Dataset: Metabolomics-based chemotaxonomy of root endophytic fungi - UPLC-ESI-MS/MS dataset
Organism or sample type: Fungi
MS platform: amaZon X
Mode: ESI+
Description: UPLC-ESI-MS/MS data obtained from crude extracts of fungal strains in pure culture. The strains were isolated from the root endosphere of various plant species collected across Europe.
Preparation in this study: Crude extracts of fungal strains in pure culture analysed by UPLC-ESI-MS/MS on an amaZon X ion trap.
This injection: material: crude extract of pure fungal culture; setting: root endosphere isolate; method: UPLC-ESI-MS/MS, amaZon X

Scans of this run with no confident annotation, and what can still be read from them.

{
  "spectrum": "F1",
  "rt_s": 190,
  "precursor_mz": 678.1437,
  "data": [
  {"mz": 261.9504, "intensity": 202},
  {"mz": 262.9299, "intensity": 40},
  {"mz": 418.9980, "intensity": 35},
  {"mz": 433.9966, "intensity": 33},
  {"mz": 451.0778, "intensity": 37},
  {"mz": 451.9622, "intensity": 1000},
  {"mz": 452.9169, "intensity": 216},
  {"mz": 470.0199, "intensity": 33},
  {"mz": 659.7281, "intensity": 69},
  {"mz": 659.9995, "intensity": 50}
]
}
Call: Likely inorganic or metal-containing ion.

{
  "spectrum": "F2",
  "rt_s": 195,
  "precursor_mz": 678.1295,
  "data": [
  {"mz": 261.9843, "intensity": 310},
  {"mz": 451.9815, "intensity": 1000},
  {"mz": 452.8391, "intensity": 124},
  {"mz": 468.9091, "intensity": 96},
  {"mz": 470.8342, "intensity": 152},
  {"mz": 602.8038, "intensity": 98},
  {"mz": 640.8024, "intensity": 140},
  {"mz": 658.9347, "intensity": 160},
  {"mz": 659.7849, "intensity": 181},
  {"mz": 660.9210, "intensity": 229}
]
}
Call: Likely inorganic or metal-containing ion.
